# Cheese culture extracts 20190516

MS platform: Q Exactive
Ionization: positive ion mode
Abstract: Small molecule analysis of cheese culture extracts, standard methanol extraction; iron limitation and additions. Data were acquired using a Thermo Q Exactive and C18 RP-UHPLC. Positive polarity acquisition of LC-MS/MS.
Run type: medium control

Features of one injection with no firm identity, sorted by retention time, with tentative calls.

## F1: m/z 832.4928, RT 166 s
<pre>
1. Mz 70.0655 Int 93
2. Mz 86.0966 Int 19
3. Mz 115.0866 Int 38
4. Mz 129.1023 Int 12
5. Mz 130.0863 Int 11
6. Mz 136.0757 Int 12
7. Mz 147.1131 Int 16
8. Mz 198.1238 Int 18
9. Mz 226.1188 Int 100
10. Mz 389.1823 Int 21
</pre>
Small ions: 147.1131 C6H15N2O2+, 136.0757 C8H10NO+, 130.0863 C6H12NO2+, 129.1023 C6H13N2O+, 115.0866 C5H11N2O+, 86.0966 C5H12N+, 70.0655 C4H8N+. Possible markers: 86.0966 (leucine or isoleucine immonium), 70.0655 (proline immonium). Formula: undetermined. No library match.

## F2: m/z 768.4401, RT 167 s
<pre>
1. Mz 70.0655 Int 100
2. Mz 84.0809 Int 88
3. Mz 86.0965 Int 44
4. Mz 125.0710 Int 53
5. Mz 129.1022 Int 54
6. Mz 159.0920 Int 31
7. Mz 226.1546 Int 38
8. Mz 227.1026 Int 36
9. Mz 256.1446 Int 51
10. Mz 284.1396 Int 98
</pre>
[M+H]+ of C38H57N9O8; a weak lead is CC(C)CC(NC(=O)C(CCC(N)=O)NC(=O)C1CCCN1C(=O)C(N)CCCCN)C(=O)NC(Cc1c[nH]c2ccccc12)C(=O)N1CCCC1C(=O)O or something close to it. Class: Polypeptides. (p = 0.52).
Assigned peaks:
70.0655 C4H8N+
84.0809 C5H10N+
86.0965 C5H12N+
125.0710 C6H9N2O+
129.1022 C6H13N2O+
159.0920 C10H11N2+
226.1546 C11H20N3O2+
227.1026 C10H15N2O4+
256.1446 C15H18N3O+
284.1396 C16H18N3O2+

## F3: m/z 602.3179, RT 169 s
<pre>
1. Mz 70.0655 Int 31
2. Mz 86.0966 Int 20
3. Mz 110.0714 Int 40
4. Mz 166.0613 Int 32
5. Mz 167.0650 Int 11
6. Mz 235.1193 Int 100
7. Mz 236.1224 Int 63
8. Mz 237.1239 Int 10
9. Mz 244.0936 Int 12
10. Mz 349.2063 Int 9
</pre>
Small ions: 110.0714 C5H8N3+, 86.0966 C5H12N+, 70.0655 C4H8N+. Possible markers: 110.0714 (histidine immonium), 86.0966 (leucine or isoleucine immonium), 70.0655 (proline immonium). Formula: undetermined. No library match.

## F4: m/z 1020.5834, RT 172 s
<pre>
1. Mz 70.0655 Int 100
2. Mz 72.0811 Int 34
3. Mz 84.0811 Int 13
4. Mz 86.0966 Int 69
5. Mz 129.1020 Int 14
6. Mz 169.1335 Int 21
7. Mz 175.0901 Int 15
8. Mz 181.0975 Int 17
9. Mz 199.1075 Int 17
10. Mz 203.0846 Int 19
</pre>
Best ion formula, uncertain: C46H78N13O13+. Class: Polypeptides. (p = 0.77).
Assigned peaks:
70.0655 C4H8N+
72.0811 C4H10N+
84.0811 C5H10N+
86.0966 C5H12N+
129.1020 C6H13N2O+
169.1335 C9H17N2O+
181.0975 C9H13N2O2+
199.1075 C9H15N2O3+

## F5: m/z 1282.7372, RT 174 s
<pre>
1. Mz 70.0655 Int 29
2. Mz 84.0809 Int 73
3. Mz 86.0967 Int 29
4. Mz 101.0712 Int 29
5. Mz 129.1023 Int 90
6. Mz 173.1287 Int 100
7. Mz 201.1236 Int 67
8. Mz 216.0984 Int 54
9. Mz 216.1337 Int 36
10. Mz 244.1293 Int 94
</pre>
[2M+NH4]+ of C31H48N6O8; a weak lead is CCC(C)C(N)C(=O)N1CCCC1C(=O)NC(C(=O)NC(CCC(N)=O)C(=O)NC(Cc1ccc(O)cc1)C(=O)O)C(C)CC or something close to it. Class: Polypeptides. This ion alone may not settle the call. (p = 0.51).
Assigned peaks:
70.0655 C4H8N+
84.0809 C5H10N+
86.0967 C5H12N+
101.0712 C4H9N2O+
129.1023 C6H13N2O+
173.1287 C8H17N2O2+
201.1236 C9H17N2O3+
216.0984 C8H14N3O4+
216.1337 C9H18N3O3+
244.1293 C10H18N3O4+

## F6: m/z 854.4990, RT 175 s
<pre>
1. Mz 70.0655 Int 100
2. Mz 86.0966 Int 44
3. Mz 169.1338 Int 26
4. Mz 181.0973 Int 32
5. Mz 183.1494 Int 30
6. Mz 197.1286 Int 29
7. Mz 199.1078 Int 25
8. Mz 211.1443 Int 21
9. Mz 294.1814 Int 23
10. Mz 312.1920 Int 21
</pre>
Small ions: 169.1338 C9H17N2O+, 86.0966 C5H12N+, 70.0655 C4H8N+. Possible markers: 86.0966 (leucine or isoleucine immonium), 70.0655 (proline immonium). Formula: undetermined. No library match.

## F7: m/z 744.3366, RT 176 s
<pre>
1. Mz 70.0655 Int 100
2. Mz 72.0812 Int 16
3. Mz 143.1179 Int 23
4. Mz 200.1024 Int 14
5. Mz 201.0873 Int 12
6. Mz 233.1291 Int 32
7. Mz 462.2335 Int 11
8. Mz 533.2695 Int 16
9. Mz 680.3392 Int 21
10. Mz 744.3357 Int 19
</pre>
Small ions: 143.1179 C7H15N2O+, 72.0812 C4H10N+, 70.0655 C4H8N+. Possible markers: 70.0655 (proline immonium). Formula: undetermined. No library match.

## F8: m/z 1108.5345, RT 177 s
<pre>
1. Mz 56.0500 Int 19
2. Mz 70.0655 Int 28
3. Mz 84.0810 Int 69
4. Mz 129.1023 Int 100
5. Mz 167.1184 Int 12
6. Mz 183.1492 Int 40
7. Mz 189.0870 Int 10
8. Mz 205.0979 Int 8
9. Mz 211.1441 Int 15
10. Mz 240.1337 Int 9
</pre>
Small ions: 167.1184 C9H15N2O+, 129.1023 C6H13N2O+, 84.0810 C5H10N+, 70.0655 C4H8N+, 56.0500 C3H6N+. Possible markers: 84.0810 (lysine or pipecolate immonium), 70.0655 (proline immonium). Formula: undetermined. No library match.
